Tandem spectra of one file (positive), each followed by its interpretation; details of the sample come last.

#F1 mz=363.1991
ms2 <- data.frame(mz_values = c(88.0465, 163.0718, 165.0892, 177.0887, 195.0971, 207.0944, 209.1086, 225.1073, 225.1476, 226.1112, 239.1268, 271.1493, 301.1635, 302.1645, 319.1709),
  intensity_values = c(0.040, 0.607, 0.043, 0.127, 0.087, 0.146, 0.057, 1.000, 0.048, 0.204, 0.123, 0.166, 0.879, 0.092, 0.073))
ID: Tentatively COCN(CO)c1nc(N(CO)COC)nc(N(COC)COC)n1 (C13H26N6O6, [M+H]+). Confidence 0.50. Eluted at 190 s.
Ranked candidates for C13H26N6O6 [M+H]+: COCN(CO)c1nc(N(CO)COC)nc(N(COC)COC)n1, p=0.50 | COCN(COC)c1nc(N(CO)CO)nc(N(COC)COC)n1, p=0.08 | something else, p=0.42
Annotated peaks: 177.0887 = C7H9N6+ | 195.0971 = C6H15N2O5+ | 225.1073 = C7H17N2O6+ | 239.1268 = C11H17N3O3+• | 271.1493 = C10H19N6O3+ (loss of C3H8O3) | 319.1709 = C11H23N6O5+ (loss of C2H4O)

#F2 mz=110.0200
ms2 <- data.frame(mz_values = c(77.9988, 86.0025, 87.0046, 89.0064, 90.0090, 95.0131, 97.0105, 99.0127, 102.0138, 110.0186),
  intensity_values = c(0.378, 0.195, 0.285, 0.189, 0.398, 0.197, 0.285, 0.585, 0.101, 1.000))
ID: Likely magnesium adduct ion: MgC2H7O2Na+. A better scan would help confirm this. Confidence 0.80. Eluted at 186 s.

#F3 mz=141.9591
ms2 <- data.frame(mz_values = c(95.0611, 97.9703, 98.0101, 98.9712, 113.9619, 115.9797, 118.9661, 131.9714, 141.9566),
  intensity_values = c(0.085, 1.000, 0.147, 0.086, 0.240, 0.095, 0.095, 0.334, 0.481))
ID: Likely inorganic or metal-containing ion. Confidence 0.80. Eluted at 192 s.

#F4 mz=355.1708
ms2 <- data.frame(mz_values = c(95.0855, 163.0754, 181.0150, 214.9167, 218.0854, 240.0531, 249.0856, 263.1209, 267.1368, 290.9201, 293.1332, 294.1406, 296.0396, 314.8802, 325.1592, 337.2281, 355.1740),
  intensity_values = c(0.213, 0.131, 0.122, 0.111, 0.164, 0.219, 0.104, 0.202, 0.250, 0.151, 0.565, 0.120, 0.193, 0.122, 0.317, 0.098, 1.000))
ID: Precursor loses CH2O to 325.1592. Fragments with one fitting formula: 95.0855 C7H11+. Eluted at 180 s.

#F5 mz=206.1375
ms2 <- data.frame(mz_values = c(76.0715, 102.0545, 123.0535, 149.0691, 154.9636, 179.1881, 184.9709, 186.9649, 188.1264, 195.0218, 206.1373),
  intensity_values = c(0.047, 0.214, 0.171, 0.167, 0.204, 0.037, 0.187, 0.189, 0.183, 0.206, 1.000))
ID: Composition C9H20NO4+; not identified further. A better scan would help confirm this. Eluted at 192 s.

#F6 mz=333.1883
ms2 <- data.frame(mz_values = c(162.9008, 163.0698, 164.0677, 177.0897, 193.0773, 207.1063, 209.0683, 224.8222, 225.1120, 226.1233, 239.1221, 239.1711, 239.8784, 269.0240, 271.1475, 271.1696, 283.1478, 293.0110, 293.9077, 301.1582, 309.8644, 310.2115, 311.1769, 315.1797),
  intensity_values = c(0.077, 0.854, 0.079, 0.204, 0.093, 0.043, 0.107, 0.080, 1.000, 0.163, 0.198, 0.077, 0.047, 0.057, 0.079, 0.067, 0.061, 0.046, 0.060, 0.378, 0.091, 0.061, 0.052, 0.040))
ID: [M+H]+ of C12H24N6O5; a weak lead is COCN(COC)c1nc(NCO)nc(N(COC)COC)n1 or something close to it. A better scan would help confirm this. Confidence 0.51. Eluted at 198 s.
Ranked candidates for C12H24N6O5 [M+H]+: COCN(COC)c1nc(NCO)nc(N(COC)COC)n1, p=0.19 | COCNc1nc(N(CO)COC)nc(N(COC)COC)n1, p=0.12 | COCN(C)c1nc(N(CO)COC)nc(N(CO)COC)n1, p=0.04 | something else, p=0.65
Annotated peaks: 225.1120 = C10H15N3O3+• | 239.1711 = C8H23N4O4+ (loss of C4H2N2O)

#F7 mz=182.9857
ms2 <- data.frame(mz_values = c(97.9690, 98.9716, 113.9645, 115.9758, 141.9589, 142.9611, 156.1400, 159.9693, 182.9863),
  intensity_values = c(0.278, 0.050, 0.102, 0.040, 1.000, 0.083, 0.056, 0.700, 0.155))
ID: Likely inorganic or metal-containing ion. Confidence 0.80. Eluted at 183 s.

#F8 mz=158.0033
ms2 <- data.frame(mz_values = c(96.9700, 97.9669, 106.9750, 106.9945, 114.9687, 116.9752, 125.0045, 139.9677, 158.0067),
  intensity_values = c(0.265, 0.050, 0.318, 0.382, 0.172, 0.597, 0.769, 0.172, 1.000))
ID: Likely inorganic or metal-containing ion. A better scan would help confirm this. Confidence 0.71. Eluted at 191 s.

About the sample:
Organism or sample type: Homo sapiens
Acquired on: maXis
Sample metadata: method: C18 reverse phase, ESI positive, maXis; clinical group: severe dental caries; material: saliva; dentition stage: Mixed; extract: methanol-water (4:1)
Dataset: Children Saliva
Keywords: Saliva Childhood Caries Health
